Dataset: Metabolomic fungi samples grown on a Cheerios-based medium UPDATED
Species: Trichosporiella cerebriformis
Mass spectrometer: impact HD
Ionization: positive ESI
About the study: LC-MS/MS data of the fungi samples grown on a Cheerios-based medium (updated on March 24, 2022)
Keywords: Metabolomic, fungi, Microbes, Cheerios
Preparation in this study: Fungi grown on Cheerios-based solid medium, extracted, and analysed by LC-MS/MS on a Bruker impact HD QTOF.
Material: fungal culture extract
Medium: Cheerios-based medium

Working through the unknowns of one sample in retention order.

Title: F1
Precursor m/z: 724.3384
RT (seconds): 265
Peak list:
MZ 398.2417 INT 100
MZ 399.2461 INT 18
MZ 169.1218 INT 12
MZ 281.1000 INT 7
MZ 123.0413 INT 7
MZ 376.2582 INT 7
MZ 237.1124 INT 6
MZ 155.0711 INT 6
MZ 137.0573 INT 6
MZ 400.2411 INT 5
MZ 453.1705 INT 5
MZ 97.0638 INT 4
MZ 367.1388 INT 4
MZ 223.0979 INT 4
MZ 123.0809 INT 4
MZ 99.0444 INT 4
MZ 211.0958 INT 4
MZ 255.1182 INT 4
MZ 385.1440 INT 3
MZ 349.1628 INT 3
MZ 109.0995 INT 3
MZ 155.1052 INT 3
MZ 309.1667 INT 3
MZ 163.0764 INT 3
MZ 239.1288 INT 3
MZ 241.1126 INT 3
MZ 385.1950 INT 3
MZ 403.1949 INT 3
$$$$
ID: The ion is C32H54NO17+. This ion alone may not settle the call.

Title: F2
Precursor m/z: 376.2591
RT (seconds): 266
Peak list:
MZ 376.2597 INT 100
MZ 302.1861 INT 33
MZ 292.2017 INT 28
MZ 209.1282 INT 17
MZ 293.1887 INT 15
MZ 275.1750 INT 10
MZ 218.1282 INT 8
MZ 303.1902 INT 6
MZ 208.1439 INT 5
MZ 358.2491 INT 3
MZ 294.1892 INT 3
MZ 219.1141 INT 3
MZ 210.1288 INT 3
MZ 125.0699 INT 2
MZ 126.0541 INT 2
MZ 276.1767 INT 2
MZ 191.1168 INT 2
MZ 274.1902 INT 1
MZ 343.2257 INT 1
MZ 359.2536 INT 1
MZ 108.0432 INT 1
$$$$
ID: [M+H]+ of C21H33N3O3, probably CC(C)(C)C(=O)Nc1cc(NC(=O)C(C)(C)C)cc(NC(=O)C(C)(C)C)c1. Class: Benzene and substituted derivatives. Confidence 0.71.
Structure candidates for C21H33N3O3 [M+H]+, most likely first: CC(C)(C)C(=O)Nc1cc(NC(=O)C(C)(C)C)cc(NC(=O)C(C)(C)C)c1 0.71; none of these 0.29
Peaks: 125.0699 C6H9N2O+; 126.0541 C6H8NO2+; 191.1168 C11H15N2O+; 208.1439 C11H18N3O+; 209.1282 C11H17N2O2+; 218.1282 C12H16N3O+; 274.1902 C16H24N3O+; 275.1750 C16H23N2O2+ (*c1cc(NC(=O)C(C)(C)C)cc(NC(=O)C(C)(C)C)c1); 292.2017 C16H26N3O2+ (*Nc1cc(NC(=O)C(C)(C)C)cc(NC(=O)C(C)(C)C)c1); 302.1861 C17H24N3O2+ (loss of C4H10O); 358.2491 C21H32N3O2+ (loss of H2O); 376.2597 precursor

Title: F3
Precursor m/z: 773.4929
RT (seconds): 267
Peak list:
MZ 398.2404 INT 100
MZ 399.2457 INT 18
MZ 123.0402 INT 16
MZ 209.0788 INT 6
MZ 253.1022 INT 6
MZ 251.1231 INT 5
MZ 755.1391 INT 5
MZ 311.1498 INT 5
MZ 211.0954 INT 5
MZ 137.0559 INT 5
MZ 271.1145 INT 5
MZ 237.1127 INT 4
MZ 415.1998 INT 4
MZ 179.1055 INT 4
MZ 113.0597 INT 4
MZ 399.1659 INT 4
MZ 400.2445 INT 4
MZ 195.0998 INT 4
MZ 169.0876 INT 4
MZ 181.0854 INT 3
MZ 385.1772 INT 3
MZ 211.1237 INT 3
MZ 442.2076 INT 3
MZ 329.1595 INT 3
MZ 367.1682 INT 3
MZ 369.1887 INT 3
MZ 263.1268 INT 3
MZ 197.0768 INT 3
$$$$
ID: Tentatively CC(C)(C)C(=O)Nc1cc(NC(=O)C(C)(C)C)cc(NC(=O)C(C)(C)C)c1 (C21H33N3O3, [2M+Na]+). Class: Benzene and substituted derivatives. This ion alone may not settle the call. Confidence 0.64.
Peaks: 113.0597 C6H9O2+; 179.1055 C11H15O2+; 209.0788 C10H10N4Na+; 237.1127 C14H13N4+; 251.1231 C9H19N2O6+; 398.2404 C21H33N3NaO3+; 415.1998 C26H27N2O3+

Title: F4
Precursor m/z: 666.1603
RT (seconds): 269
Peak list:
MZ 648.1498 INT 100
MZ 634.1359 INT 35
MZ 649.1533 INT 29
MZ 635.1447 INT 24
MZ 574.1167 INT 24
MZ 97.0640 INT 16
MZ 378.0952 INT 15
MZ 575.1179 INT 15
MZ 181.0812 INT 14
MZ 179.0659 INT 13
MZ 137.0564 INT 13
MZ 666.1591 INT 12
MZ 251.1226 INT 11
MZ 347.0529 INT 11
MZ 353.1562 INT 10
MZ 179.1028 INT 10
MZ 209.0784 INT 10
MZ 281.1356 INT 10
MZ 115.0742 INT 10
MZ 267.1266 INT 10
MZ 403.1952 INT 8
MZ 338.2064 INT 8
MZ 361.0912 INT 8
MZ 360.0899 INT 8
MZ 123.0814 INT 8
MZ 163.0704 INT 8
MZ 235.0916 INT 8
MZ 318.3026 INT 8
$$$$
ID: The ion is C36H28NO12+. This ion alone may not settle the call.

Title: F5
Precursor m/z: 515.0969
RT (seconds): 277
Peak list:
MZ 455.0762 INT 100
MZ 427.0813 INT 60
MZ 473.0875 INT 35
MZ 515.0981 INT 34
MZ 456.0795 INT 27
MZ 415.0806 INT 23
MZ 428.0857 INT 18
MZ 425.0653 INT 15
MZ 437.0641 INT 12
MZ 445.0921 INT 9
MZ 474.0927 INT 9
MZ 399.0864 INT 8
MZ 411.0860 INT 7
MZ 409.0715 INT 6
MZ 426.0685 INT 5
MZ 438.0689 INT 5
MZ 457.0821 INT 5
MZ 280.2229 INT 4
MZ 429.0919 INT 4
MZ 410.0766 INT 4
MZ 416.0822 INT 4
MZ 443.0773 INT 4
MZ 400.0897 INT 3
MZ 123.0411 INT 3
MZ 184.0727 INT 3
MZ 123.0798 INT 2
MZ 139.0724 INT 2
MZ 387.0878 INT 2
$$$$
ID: Likely formula C28H18O10 ([M+H]+, ion C28H19O10+). Confidence 0.88.
Structure candidates for C28H18O10 [M+H]+, most likely first: CC(=O)OC1C2C(=O)c3c(C)cc(O)c4c3C1(COC4=O)C1=C2c2c(C)cc(O)c3c(=O)occ(c23)C1=O (in silico) 0.06; CC(=O)OC1C2C(=O)c3c(C)cc(O)c4c3C1(COC4=O)c1c2c2c(C)cc(=O)c3coc(O)c(c1=O)c23 (in silico) 0.05; none of these 0.89
Peaks: 399.0864 C24H15O6+; 411.0860 C25H15O6+; 415.0806 C24H15O7+; 425.0653 C25H13O7+ (loss of C3H6O3); 427.0813 C25H15O7+ (loss of C3H4O3); 445.0921 C25H17O8+ (loss of C3H2O2); 455.0762 C26H15O8+ (loss of C2H4O2); 515.0981 precursor

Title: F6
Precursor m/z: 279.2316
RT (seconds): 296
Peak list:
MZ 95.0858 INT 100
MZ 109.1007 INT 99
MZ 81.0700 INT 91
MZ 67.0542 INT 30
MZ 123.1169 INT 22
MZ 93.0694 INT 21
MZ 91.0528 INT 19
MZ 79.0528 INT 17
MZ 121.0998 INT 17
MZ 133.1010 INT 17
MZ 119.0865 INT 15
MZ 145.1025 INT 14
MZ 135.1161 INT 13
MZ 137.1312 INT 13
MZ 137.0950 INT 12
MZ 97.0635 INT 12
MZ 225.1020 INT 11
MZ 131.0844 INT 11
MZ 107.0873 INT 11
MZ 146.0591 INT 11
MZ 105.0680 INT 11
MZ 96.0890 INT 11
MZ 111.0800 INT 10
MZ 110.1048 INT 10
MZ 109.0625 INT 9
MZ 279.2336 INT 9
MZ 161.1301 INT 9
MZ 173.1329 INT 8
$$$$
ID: Probably FA 18:3, C18H30O2, as [M+H]+. Confidence 0.79.
Peaks: 67.0542 C5H7+; 81.0700 C6H9+; 93.0694 C7H9+; 95.0858 C7H11+; 97.0635 C6H9O+; 109.1007 C8H13+; 111.0800 C7H11O+; 121.0998 C9H13+; 123.1169 C9H15+; 131.0844 C10H11+; 133.1010 C10H13+; 135.1161 C10H15+; 137.0950 C9H13O+; 137.1312 C10H17+; 279.2336 precursor

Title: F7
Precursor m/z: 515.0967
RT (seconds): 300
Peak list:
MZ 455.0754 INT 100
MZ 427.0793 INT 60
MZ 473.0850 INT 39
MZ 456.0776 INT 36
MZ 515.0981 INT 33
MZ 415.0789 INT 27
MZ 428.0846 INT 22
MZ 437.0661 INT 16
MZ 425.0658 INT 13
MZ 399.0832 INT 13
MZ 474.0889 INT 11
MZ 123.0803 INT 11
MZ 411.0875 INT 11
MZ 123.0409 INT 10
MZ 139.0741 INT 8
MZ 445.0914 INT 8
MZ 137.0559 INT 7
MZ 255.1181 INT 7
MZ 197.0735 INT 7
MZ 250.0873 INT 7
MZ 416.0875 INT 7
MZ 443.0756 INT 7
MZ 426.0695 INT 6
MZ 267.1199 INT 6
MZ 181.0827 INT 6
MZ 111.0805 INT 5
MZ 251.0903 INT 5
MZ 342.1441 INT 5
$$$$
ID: Likely formula C28H18O10 ([M+H]+, ion C28H19O10+). Confidence 0.85.
Structure candidates for C28H18O10 [M+H]+, most likely first: CC(=O)OC1C2C(=O)c3c(C)cc(O)c4c3C1(COC4=O)C1=C2c2c(C)cc(O)c3c(=O)occ(c23)C1=O (in silico) 0.06; CC(=O)OC1C2C(=O)c3c(C)cc(O)c4c3C1(COC4=O)c1c2c2c(C)cc(=O)c3coc(O)c(c1=O)c23 (in silico) 0.05; none of these 0.89
Peaks: 415.0789 C24H15O7+; 425.0658 C25H13O7+ (loss of C3H6O3); 427.0793 C25H15O7+ (loss of C3H4O3); 443.0756 C25H15O8+ (loss of C3H4O2); 445.0914 C25H17O8+ (loss of C3H2O2); 455.0754 C26H15O8+ (loss of C2H4O2); 473.0850 C26H17O9+ (loss of C2H2O); 515.0981 precursor

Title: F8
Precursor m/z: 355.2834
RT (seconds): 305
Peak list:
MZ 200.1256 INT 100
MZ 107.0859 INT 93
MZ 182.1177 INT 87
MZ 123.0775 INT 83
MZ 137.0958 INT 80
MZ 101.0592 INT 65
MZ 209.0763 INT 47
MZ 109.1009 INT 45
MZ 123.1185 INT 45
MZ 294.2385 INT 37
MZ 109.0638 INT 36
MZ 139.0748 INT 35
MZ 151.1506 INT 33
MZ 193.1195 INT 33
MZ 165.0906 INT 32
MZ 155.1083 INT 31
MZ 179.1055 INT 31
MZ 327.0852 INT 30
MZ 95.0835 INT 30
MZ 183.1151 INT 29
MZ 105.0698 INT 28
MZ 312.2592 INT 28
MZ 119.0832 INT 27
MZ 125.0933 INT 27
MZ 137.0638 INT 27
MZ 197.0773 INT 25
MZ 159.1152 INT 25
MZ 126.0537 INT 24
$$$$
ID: The ion is C21H39O4+. A better scan would help confirm this. Some main peaks are unassigned, so the spectrum may be mixed.

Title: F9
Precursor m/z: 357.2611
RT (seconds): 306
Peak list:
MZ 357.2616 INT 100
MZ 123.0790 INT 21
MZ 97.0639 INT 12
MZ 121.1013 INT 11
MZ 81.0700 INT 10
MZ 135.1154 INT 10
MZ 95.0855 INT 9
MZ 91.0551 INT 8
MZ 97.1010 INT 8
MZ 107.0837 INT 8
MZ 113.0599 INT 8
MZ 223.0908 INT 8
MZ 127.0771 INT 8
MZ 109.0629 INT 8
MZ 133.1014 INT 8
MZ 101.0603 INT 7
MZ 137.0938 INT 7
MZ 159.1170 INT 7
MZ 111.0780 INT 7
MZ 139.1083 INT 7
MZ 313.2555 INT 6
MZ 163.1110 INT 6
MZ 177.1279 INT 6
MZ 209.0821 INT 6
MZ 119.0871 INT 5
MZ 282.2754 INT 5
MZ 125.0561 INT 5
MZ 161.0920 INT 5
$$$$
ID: By mass alone: 121.1013 C9H13+, 113.0599 C6H9O2+, 97.1010 C7H13+, 95.0855 C7H11+, 81.0700 C6H9+.

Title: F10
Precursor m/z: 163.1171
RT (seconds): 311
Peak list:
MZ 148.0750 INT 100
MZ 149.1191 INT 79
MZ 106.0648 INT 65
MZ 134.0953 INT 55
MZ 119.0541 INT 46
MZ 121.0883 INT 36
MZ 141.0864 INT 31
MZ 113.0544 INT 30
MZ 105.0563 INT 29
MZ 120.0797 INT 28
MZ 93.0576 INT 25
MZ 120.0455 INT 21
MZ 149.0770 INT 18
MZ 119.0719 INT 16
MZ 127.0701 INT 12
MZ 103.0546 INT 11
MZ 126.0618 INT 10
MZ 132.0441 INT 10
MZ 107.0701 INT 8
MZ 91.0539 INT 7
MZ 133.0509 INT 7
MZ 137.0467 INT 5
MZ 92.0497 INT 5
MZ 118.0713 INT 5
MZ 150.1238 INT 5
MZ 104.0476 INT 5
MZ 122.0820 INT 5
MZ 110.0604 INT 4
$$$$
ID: No confident match or formula.

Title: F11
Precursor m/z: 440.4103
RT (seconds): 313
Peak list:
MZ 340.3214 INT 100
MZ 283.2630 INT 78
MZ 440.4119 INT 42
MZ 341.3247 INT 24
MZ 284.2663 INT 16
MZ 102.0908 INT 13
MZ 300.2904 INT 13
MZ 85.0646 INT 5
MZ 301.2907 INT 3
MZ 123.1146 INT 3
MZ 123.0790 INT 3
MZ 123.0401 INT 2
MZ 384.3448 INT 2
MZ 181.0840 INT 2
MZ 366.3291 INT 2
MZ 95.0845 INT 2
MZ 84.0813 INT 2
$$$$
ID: Likely formula C27H53NO3 ([M+H]+, ion C27H54NO3+).

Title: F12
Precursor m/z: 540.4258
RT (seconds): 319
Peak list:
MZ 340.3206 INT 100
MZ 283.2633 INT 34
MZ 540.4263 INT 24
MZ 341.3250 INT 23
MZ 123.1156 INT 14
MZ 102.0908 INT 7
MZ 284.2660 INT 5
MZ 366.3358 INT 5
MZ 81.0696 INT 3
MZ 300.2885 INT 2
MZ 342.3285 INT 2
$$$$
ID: Likely formula C31H57NO6 ([M+H]+, ion C31H58NO6+). Class: Fatty Acyls. Confidence 0.81.
Structure candidates for C31H57NO6 [M+H]+, most likely first: CCCCCCCCCCCCCCCC(=O)OCCN1C(C)(C)CC(OC(=O)CCC(=O)O)CC1(C)C (in silico) 0.23; none of these 0.77
Peaks: 102.0908 C5H12NO+; 123.1156 C9H15+; 283.2633 C18H35O2+; 340.3206 C21H42NO2+; 366.3358 C23H44NO2+; 540.4263 precursor

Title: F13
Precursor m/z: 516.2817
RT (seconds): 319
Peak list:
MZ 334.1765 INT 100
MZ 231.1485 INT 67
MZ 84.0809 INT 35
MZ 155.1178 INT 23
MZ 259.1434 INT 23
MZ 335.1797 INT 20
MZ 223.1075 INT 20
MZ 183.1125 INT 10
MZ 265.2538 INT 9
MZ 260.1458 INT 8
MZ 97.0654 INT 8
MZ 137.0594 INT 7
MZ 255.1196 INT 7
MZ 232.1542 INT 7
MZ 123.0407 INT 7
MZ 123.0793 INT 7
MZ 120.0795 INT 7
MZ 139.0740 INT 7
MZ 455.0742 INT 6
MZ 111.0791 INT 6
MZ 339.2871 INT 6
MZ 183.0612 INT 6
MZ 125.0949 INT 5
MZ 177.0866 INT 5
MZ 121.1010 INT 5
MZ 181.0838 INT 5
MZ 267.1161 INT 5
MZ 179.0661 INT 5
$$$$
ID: Likely formula C26H37N5O6 ([M+H]+, ion C26H38N5O6+). Confidence 0.88.
Peaks: 84.0809 C5H10N+; 97.0654 C6H9O+; 120.0795 C8H10N+; 121.1010 C9H13+; 125.0949 C8H13O+; 155.1178 C8H15N2O+; 177.0866 C6H13N2O4+; 179.0661 C5H11N2O5+; 183.0612 C4H11N2O6+; 183.1125 C9H15N2O2+; 223.1075 C11H15N2O3+; 231.1485 C14H19N2O+; 259.1434 C15H19N2O2+; 267.1161 C21H15+

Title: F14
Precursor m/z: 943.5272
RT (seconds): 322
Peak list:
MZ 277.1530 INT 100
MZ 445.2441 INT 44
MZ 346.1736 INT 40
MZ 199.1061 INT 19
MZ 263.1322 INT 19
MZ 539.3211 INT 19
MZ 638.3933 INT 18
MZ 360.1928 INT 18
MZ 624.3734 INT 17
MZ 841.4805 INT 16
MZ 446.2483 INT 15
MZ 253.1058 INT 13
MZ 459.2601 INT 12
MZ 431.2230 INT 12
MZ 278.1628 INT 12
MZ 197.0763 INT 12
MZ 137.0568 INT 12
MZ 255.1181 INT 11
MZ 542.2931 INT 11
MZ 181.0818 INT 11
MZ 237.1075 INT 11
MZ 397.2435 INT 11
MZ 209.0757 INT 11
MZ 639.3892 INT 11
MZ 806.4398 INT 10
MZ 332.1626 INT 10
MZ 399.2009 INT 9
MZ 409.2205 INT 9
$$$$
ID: Not annotated.

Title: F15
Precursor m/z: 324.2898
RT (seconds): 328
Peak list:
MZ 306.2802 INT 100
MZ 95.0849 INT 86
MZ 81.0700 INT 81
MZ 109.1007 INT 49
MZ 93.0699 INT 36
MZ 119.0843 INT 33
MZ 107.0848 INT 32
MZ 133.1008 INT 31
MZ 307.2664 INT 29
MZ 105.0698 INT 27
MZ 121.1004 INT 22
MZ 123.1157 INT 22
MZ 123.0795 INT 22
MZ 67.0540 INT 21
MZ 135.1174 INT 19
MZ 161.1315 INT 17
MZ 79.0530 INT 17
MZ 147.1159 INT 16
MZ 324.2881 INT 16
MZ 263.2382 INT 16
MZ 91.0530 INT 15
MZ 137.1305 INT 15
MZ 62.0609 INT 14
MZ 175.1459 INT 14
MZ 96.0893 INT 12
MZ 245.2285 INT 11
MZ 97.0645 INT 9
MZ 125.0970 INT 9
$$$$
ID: The ion is C20H38NO2+. Confidence 1.00.
Peaks: 67.0540 C5H7+; 79.0530 C6H7+; 81.0700 C6H9+; 91.0530 C7H7+; 93.0699 C7H9+; 95.0849 C7H11+; 97.0645 C6H9O+; 105.0698 C8H9+; 107.0848 C8H11+; 109.1007 C8H13+; 119.0843 C9H11+; 121.1004 C9H13+; 123.1157 C9H15+; 133.1008 C10H13+; 135.1174 C10H15+; 147.1159 C11H15+; 161.1315 C12H17+; 324.2881 precursor

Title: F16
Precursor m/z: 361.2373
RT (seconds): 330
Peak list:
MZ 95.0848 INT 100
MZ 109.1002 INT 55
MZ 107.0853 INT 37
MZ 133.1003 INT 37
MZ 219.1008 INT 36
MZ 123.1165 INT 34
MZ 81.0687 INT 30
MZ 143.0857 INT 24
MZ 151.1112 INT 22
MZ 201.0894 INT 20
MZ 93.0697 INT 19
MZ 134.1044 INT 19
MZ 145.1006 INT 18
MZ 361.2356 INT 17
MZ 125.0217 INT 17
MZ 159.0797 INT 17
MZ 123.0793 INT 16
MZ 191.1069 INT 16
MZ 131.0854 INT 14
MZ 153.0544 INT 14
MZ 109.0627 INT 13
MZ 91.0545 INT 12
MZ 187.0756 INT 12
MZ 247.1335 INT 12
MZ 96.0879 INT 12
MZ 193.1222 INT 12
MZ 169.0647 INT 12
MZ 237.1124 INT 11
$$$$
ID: Likely formula C22H32O4 ([M+H]+, ion C22H33O4+). Confidence 0.79.
Peaks: 81.0687 C6H9+; 91.0545 C7H7+; 93.0697 C7H9+; 95.0848 C7H11+; 107.0853 C8H11+; 109.1002 C8H13+; 123.1165 C9H15+; 131.0854 C10H11+; 133.1003 C10H13+; 143.0857 C11H11+; 145.1006 C11H13+; 151.1112 C10H15O+; 153.0544 C8H9O3+; 159.0797 C11H11O+; 169.0647 C12H9O+; 187.0756 C12H11O2+; 191.1069 C12H15O2+; 193.1222 C12H17O2+; 201.0894 C13H13O2+; 219.1008 C13H15O3+; 361.2356 precursor

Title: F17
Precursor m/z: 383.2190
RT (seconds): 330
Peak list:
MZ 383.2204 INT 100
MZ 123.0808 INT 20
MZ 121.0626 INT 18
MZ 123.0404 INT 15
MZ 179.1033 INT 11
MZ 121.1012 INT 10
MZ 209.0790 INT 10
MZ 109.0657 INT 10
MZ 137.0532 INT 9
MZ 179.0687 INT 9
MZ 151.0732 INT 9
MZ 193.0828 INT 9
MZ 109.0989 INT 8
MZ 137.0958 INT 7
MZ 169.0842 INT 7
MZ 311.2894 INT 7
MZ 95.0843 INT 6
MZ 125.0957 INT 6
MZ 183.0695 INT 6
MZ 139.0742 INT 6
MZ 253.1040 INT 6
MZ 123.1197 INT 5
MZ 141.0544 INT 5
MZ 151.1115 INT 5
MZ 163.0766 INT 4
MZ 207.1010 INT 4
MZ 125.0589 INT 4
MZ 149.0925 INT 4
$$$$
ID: By mass alone: 151.1115 C10H15O+, 141.0544 C7H9O3+, 137.0958 C9H13O+, 125.0957 C8H13O+, 125.0589 C7H9O2+, 121.1012 C9H13+.

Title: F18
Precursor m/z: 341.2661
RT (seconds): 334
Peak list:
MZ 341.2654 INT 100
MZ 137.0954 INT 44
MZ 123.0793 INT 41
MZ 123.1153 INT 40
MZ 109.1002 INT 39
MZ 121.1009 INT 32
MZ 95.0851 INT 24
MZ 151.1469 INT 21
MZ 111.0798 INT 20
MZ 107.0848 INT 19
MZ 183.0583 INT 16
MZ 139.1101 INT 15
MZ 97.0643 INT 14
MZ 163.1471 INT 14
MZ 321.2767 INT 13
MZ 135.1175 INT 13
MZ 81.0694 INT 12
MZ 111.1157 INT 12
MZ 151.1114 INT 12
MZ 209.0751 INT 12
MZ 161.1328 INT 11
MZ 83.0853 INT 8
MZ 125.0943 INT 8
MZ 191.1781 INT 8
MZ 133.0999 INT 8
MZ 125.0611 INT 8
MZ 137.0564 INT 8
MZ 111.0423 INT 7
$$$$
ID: By mass alone: 163.1471 C12H19+, 137.0954 C9H13O+, 121.1009 C9H13+, 111.0798 C7H11O+, 107.0848 C8H11+, 97.0643 C6H9O+, 95.0851 C7H11+, 83.0853 C6H11+, 81.0694 C6H9+.

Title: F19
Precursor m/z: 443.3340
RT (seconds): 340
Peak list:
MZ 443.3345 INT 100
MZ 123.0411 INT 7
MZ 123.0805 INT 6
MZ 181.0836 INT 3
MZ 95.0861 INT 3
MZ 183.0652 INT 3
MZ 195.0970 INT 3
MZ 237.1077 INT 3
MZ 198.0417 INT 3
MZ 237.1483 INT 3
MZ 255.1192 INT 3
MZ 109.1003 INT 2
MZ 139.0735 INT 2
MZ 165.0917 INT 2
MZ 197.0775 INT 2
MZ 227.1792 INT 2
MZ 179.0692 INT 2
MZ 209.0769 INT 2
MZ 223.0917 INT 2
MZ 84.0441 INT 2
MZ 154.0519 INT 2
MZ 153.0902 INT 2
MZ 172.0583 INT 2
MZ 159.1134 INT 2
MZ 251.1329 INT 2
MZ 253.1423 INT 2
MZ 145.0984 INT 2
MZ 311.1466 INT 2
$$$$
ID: By mass alone: 109.1003 C8H13+, 84.0441 C4H6NO+. Possible markers: 84.0441 (glutamate or glutamine fragment).
